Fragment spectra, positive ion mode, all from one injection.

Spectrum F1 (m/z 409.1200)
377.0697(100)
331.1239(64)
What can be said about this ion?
Likely metal adduct ion. A better scan would help confirm this. Estimated probability 0.79. RT = 4.2 min

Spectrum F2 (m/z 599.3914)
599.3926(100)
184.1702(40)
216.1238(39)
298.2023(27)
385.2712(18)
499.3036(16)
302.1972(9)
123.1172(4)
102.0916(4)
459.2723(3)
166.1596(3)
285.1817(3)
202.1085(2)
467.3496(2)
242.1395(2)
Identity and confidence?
Formula candidates: C31H55N2O9+ 0.56. Under C31H55N2O9+: assigned ions: 499.3036 C25H43N2O8+, 467.3496 C26H47N2O5+, 459.2723 C22H39N2O8+, 385.2712 C20H37N2O5+, 302.1972 C15H28NO5+, 298.2023 C16H28NO4+, 285.1817 C14H25N2O4+, 242.1395 C12H20NO4+, 216.1238 C10H18NO4+, 202.1085 C9H16NO4+, 184.1702 C11H22NO+, 166.1596 C11H20N+, 123.1172 C9H15+, 102.0916 C5H12NO+. RT = 4.5 min

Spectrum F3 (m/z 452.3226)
163.1333(100) [C8H19O3+ (piece *OCCOCCOCCCC)]
155.0707(67) [C8H11O3+]
145.1227(67) [C8H17O2+ (piece *CCOCCOCCCC)]
317.1968(57)
217.1078(37) [C10H17O5+]
255.1599(31)
157.0863(22) [C8H13O3+]
261.1340(13)
173.0814(12) [C8H13O4+]
332.1348(11)
396.1064(10)
107.0704(10) [C4H11O3+]
388.1979(8)
111.0442(8) [C6H7O2+]
434.1585(7)
378.0960(5)
273.1705(5)
Which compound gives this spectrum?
Likely Bis[2-(2-butoxyethoxy)ethyl] hexandioate, CCCCOCCOCCOC(=O)CCCCC(=O)OCCOCCOCCCC (C22H42O8, [M+NH4]+). Estimated probability 0.72. RT = 4.9 min.
Structure candidates for C22H42O8 [M+NH4]+, most likely first: 0.72 Bis[2-(2-butoxyethoxy)ethyl] hexandioate, CCCCOCCOCCOC(=O)CCCCC(=O)OCCOCCOCCCC; 0.07 bis[2-[2-(2-methylpropoxy)ethoxy]ethyl] hexanedioate, CC(C)COCCOCCOC(=O)CCCCC(=O)OCCOCCOCC(C)C; 0.03 bis[2-(2-butoxyethoxy)ethyl] 3-methylpentanedioate, CCCCOCCOCCOC(=O)CC(C)CC(=O)OCCOCCOCCCC; 0.18 other

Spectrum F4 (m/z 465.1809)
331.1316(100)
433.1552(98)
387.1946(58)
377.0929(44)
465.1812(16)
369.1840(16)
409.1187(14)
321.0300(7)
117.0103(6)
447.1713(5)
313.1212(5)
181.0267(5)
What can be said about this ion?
Formula candidates: C20H35O8P2+ 0.66. Top candidate: [M+H]+ of C20H34O8P2. Under C20H35O8P2+: main product ions: 447.1713 C20H33O7P2+, 433.1552 C19H31O7P2+, 409.1187 C16H27O8P2+, 377.0929 C15H23O7P2+, 369.1840 C19H30O5P+, 321.0300 C11H15O7P2+, 313.1212 C15H22O5P+, 181.0267 C5H10O5P+. Neutral losses: CH4O to 433.1552, C4H8 to 409.1187. RT = 4.0 min

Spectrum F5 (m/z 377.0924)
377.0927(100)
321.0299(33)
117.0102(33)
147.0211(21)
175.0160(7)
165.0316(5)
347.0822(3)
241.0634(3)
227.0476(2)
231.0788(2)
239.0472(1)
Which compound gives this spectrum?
Probably not a sample metabolite as such: calcium adduct ion, CaC17H21O7+. Estimated probability 0.78. RT = 4.3 min

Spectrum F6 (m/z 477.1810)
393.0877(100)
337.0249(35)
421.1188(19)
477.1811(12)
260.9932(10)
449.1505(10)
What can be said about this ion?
Formula candidates: C21H35O8P2+ 0.42; C22H29N4O6S+ 0.14. Neutral losses: C4H8 to 421.1188. RT = 4.7 min

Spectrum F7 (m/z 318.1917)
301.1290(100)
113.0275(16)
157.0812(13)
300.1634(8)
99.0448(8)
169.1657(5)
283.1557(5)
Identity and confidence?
The ion is C15H28NO6+. A better scan would help confirm this. Much of the strong signal is not assigned to this ion. RT = 3.8 min

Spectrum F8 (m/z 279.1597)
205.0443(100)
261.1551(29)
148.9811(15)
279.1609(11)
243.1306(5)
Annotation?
The ion is C16H23O4+. A better scan would help confirm this. Much of the strong signal is not assigned to this ion. RT = 4.8 min

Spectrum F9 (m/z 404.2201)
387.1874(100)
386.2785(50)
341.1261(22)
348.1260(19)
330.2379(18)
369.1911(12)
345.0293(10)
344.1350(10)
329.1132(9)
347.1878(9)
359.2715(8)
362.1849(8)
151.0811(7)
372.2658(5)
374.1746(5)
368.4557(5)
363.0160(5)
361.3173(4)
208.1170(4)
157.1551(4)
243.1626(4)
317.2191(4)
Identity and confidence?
Tentative composition C22H26N7O+. A better scan would help confirm this. Much of the strong signal is not assigned to this ion. RT = 4.7 min

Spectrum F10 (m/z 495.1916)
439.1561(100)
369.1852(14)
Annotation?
Formula candidates: C22H31N4O7S+ 0.12. RT = 3.8 min

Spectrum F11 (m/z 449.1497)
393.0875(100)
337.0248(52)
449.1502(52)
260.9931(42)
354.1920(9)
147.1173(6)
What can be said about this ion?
Neutral losses: C4H8 to 393.0875. Low-mass fragments fit 147.1173 C11H15+. RT = 4.7 min

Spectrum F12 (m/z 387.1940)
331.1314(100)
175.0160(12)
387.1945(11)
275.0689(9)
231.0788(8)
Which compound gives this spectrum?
Formula candidates: C19H32O6P+ 0.46. Neutral losses: C4H8 to 331.1314. RT = 4.4 min

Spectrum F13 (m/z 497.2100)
245.0948(100) [C11H18O4P+]
401.2105(53) [C20H34O6P+ loss of CH5O3P]
197.0582(49) [C6H14O5P+]
301.1575(36) [C15H26O4P+]
440.1333(24)
370.1874(21)
189.0318(21) [C7H10O4P+]
97.0051(17) [CH6O3P+]
419.2208(15)
241.0635(15) [C11H14O4P+]
441.1356(12)
447.1715(12) [C20H33O7P2+ loss of CH6O2]
371.1901(10)
314.1245(10)
167.0474(8) [C5H12O4P+]
181.0267(7) [C5H10O5P+]
391.1092(6)
149.0368(6) [C5H10O3P+]
195.0427(6) [C6H12O5P+]
313.1213(5) [C15H22O5P+]
439.1295(5) [C17H29O9P2+ loss of C4H10]
369.1841(5) [C19H30O5P+]
What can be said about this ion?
Tentative composition C21H39O9P2+. Estimated probability 0.51. RT = 4.3 min

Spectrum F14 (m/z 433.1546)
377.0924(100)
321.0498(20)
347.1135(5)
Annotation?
Formula candidates: C20H25N4O5S+ 0.24. Neutral losses: C4H8 to 377.0924. RT = 4.2 min

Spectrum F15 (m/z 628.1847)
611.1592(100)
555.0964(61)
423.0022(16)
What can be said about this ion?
Formula candidates: C22H34N3O18+ 0.48; C25H35NNaO16+ 0.33; C20H39NO19P+ 0.12. Neutral losses: NH3 to 611.1592. RT = 4.1 min

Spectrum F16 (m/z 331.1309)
331.1315(100) [precursor]
175.0160(63) [C6H8O4P+]
231.0788(20) [C10H16O4P+]
275.0689(19) [C11H16O6P+ loss of C4H8]
227.0476(6) [C10H12O4P+]
101.0598(6) [C5H9O2+]
Best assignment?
Tentative composition C15H24O6P+. Estimated probability 0.50. RT = 4.0 min.
Structure candidates for C15H23O6P [M+H]+, most likely first: 0.15 CCCCOP(=O)(OCC1(CO)COC1)Oc1ccccc1 (in silico); 0.85 other

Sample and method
Organism: Homo sapiens
Instrument: LTQ Velos ETD
Material: cerebrospinal fluid
Clinical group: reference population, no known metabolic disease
Method: LC-MS/MS lipidomics, positive mode
Title: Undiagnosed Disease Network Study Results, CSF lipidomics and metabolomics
